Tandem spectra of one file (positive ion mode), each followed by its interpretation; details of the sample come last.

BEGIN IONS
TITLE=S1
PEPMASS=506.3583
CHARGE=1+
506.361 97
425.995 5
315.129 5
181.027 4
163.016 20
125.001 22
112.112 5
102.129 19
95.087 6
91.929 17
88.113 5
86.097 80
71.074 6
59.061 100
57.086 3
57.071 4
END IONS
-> Tentative composition C26H53NO6P+. Class: Glycerophospholipids. Elutes at 5.0 min.
Peak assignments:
- 57.071: C4H9+
- 86.097: C5H12N+
- 88.113: C5H14N+
- 95.087: C7H11+
- 102.129: C6H16N+
- 112.112: C7H14N+
- 125.001: C2H6O4P+
- 163.016: C5H8O4P+
- 181.027: C5H10O5P+
- 506.361: precursor

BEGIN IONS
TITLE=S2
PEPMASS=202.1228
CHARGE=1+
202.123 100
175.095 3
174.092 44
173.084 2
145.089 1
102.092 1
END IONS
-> [M+H]+ of C13H15NO; best candidate, uncertain: 6-ethoxy-2,4-dimethylquinoline, CCOc1ccc2nc(C)cc(C)c2c1. Elutes at 5.0 min.
Peak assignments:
- 174.092: C11H12NO+
- 202.123: precursor
Chance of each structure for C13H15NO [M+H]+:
- 6-ethoxy-2,4-dimethylquinoline, CCOc1ccc2nc(C)cc(C)c2c1, p=0.66
- not listed, p=0.34

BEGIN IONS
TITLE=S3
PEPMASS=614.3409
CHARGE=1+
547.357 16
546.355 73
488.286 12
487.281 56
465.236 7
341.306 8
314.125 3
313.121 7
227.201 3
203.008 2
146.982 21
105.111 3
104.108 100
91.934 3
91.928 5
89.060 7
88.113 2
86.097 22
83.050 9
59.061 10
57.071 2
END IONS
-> Low-mass fragments fit 104.108 C5H14NO+, 89.060 C4H9O2+, 86.097 C5H12N+, 59.061 C2H7N2+. Possible markers: 104.108 (choline). Elutes at 5.0 min.

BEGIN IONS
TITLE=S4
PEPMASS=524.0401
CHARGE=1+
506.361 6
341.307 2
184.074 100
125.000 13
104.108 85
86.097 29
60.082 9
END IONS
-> Low-mass fragments fit 104.108 C5H14NO+, 86.097 C5H12N+, 60.082 C3H10N+. Possible markers: 104.108 (choline). Elutes at 5.0 min.

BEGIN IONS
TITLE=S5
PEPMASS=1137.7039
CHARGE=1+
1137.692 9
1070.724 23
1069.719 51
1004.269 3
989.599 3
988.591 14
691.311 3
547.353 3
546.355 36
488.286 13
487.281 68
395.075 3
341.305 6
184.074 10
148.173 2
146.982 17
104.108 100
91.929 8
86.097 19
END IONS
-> Low-mass fragments fit 104.108 C5H14NO+, 86.097 C5H12N+. Possible markers: 104.108 (choline). Elutes at 5.0 min.

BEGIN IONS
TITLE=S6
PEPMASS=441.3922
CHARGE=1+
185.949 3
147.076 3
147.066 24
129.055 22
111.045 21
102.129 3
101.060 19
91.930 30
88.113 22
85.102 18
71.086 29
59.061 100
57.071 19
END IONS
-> Ion C27H53O4+, likely [M+H]+ of C27H52O4; structure open. Some main peaks are unassigned, so the spectrum may be mixed. Elutes at 5.0 min.

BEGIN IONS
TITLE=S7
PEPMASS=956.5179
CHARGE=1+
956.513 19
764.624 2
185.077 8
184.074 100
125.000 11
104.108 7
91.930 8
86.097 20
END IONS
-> Low-mass fragments fit 104.108 C5H14NO+, 86.097 C5H12N+. Elutes at 5.0 min.

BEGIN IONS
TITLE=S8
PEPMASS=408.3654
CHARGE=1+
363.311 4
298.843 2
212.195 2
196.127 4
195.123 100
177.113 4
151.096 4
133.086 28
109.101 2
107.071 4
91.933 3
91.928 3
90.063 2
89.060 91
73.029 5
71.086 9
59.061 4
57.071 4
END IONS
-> Tentatively 2-[2-[2-(2-tetradecoxyethoxy)ethoxy]ethoxy]ethanol, CCCCCCCCCCCCCCOCCOCCOCCOCCO or a related isomer (C22H46O5, [M+NH4]+). Class: Organooxygen compounds. Elutes at 5.0 min.
Peak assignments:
- 57.071: C4H9+
- 71.086: C5H11+
- 73.029: C3H5O2+
- 107.071: C4H11O3+
- 151.096: C6H15O4+
- 195.123: C8H19O5+
Chance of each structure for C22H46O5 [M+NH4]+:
- 2-[2-[2-(2-tetradecoxyethoxy)ethoxy]ethoxy]ethanol, CCCCCCCCCCCCCCOCCOCCOCCOCCO, p=0.63
- not listed, p=0.37

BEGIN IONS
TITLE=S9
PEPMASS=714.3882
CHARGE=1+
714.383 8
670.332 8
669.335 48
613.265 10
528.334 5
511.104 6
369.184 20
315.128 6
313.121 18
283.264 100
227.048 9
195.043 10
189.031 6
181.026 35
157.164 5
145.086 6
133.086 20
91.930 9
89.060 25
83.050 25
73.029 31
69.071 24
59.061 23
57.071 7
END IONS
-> Losses from the precursor: C2H7N to 669.335. Low-mass fragments fit 89.060 C4H9O2+, 73.029 C3H5O2+, 69.071 C5H9+, 59.061 C2H7N2+, 57.071 C4H9+. Possible markers: 89.060 (polyethylene glycol unit). Elutes at 5.0 min.

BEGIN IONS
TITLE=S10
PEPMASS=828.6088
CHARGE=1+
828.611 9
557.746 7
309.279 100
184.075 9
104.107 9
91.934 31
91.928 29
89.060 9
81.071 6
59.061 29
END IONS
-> Tentatively CCCCCCCCC=CCCCCCCCC(=O)OCCOCCOCCOCCOCCOCCOCCOCCOCCOCCOCCOCCO or a related isomer (C42H82O14, [M+NH4]+). A better scan would help confirm this. Elutes at 5.0 min.
Peak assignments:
- 81.071: C6H9+
- 89.060: C4H9O2+
- 309.279: C20H37O2+
- 828.611: precursor
Chance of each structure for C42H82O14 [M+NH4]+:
- CCCCCCCCC=CCCCCCCCC(=O)OCCOCCOCCOCCOCCOCCOCCOCCOCCOCCOCCOCCO, p=0.55
- not listed, p=0.45

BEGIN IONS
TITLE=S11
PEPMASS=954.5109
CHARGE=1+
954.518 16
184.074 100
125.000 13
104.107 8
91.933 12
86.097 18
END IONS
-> Low-mass fragments fit 104.107 C5H14NO+, 86.097 C5H12N+. Elutes at 5.0 min.

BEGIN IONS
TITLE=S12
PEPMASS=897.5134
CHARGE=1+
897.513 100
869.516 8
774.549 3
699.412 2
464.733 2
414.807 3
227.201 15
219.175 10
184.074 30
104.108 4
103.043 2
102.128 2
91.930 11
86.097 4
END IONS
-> Low-mass fragments fit 104.108 C5H14NO+, 102.128 C6H16N+, 86.097 C5H12N+. Elutes at 5.1 min.

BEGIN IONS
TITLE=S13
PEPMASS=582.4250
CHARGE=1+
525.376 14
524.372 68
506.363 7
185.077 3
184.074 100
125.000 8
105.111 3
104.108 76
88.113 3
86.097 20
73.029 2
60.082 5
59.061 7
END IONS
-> Low-mass fragments fit 104.108 C5H14NO+, 86.097 C5H12N+, 60.082 C3H10N+, 59.061 C2H7N2+. Possible markers: 104.108 (choline). Elutes at 5.1 min.

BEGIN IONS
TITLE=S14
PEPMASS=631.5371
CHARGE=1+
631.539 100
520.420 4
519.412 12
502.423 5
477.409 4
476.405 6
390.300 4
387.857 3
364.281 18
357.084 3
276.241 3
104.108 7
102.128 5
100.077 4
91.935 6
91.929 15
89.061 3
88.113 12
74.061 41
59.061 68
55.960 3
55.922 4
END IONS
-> Low-mass fragments fit 104.108 C5H14NO+, 102.128 C6H16N+, 100.077 C5H10NO+, 88.113 C5H14N+, 74.061 C3H8NO+, 59.061 C2H7N2+. Elutes at 5.1 min.

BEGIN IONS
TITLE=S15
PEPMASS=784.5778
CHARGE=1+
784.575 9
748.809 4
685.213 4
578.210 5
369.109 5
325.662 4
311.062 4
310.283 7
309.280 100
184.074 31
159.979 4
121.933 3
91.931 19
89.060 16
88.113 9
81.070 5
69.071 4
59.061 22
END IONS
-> Low-mass fragments fit 89.060 C4H9O2+, 88.113 C5H14N+, 81.070 C6H9+, 59.061 C2H7N2+. Possible markers: 89.060 (polyethylene glycol unit). Elutes at 5.1 min.

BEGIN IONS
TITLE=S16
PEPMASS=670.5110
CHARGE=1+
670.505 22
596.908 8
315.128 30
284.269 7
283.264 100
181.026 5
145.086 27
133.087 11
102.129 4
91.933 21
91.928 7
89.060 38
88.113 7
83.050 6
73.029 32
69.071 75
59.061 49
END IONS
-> Tentatively CCCCCCCCCCCCCCCC(=O)OCCOCCOCCOCCOCCOCCOCCOCCOCCO or a related isomer (C34H68O11, [M+NH4]+). Elutes at 5.1 min.
Peak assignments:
- 69.071: C5H9+
- 73.029: C3H5O2+
- 83.050: C5H7O+
- 89.060: C4H9O2+
- 133.087: C6H13O3+
- 145.086: C7H13O3+
- 283.264: C18H35O2+
Chance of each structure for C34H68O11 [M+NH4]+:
- CCCCCCCCCCCCCCCC(=O)OCCOCCOCCOCCOCCOCCOCCOCCOCCO, p=0.52
- not listed, p=0.48

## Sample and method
Sample origin: Homo sapiens
Instrument: Q-Exactive
Study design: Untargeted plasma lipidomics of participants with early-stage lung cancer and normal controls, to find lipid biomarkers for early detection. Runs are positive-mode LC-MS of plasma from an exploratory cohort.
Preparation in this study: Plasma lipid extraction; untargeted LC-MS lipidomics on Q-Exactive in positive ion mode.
Clinical group: early-stage lung cancer
Method: positive mode LC-MS, Q-Exactive
Material: plasma
Title: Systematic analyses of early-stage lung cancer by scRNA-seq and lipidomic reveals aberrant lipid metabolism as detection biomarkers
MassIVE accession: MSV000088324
